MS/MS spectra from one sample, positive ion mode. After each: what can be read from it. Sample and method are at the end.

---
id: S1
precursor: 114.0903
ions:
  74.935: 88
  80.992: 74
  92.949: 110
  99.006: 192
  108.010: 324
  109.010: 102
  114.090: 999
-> Tentative composition C6H12NO+. This scan alone may not settle the call. Elutes at 511 s.

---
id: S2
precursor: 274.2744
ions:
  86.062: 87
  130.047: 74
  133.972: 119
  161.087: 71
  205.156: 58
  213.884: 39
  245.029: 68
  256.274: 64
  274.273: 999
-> Tentative composition C16H36NO2+. Elutes at 513 s.

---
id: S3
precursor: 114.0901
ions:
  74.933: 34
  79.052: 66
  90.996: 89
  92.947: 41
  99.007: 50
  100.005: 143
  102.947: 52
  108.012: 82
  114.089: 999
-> Losses from the precursor: H2O + NH3 to 79.052. No formula scored well. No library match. Elutes at 520 s.

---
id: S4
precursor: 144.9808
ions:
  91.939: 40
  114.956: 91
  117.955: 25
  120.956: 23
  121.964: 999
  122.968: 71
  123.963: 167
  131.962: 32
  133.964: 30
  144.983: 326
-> Reads as inorganic or metal-containing ion. Elutes at 533 s.

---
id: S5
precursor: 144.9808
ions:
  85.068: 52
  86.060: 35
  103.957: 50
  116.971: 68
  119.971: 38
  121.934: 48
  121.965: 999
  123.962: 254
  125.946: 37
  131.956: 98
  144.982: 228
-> Reads as inorganic or metal-containing ion. Elutes at 535 s.

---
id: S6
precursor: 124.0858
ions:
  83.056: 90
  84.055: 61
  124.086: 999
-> Tentative composition C6H10N3+. This scan alone may not settle the call. Elutes at 536 s.

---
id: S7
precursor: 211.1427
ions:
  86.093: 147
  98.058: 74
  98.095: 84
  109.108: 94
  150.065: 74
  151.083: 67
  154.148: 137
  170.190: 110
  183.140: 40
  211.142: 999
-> Composition C11H19N2O2+; not identified further. This scan alone may not settle the call. Elutes at 560 s.

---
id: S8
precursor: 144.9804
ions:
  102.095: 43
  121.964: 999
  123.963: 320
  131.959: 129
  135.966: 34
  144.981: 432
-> Reads as inorganic or metal-containing ion. Elutes at 560 s.

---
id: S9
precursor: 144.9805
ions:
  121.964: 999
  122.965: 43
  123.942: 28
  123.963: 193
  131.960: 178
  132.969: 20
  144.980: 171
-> Reads as inorganic or metal-containing ion. Elutes at 562 s.

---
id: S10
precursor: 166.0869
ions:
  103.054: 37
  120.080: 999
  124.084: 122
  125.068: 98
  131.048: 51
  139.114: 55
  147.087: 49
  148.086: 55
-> Losses from the precursor: CH2O2 to 120.080. Likely Phenylalanine, NC(Cc1ccccc1)C(=O)O (C9H11NO2, [M+H]+). Class: Carboxylic acids and derivatives. Elutes at 563 s.
Structure candidates for C9H11NO2 [M+H]+, most likely first: Phenylalanine, NC(Cc1ccccc1)C(=O)O: 0.74 | not listed: 0.26

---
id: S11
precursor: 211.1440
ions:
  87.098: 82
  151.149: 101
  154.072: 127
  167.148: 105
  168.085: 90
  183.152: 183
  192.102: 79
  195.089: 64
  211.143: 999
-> Tentative composition C11H19N2O2+. Elutes at 563 s.

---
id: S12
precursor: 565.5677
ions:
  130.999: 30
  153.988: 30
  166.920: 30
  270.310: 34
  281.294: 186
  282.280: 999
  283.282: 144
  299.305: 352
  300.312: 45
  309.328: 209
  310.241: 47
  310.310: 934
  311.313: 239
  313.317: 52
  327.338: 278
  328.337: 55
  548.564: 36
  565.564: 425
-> Composition C36H73N2O2+; not identified further. This scan alone may not settle the call. Elutes at 563 s.

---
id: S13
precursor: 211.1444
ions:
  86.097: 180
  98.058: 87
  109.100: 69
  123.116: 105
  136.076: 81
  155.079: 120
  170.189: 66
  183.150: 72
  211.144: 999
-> [M+H]+ of C11H18N2O2; a weak lead is Cyclo(proline-leucine), CC(C)CC1NC(=O)C2CCCN2C1=O or something close to it. Class: Carboxylic acids and derivatives. Elutes at 564 s.
Structure candidates for C11H18N2O2 [M+H]+, most likely first: Cyclo(proline-leucine), CC(C)CC1NC(=O)C2CCCN2C1=O: 0.69 | not listed: 0.31

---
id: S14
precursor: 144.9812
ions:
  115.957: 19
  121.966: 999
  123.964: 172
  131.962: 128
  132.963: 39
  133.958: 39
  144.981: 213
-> Reads as inorganic or metal-containing ion. Elutes at 564 s.

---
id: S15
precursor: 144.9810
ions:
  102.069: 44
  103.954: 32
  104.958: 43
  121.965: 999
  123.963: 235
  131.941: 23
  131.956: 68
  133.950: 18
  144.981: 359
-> Reads as inorganic or metal-containing ion. Elutes at 566 s.

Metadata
MS platform: maXis
Study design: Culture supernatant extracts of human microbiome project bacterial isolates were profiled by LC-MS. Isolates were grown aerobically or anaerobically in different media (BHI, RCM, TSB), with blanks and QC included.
Run details: run type: blank; method: C18 reverse phase, positive ESI, maXis Impact HD
Data set: HMP cultures full set
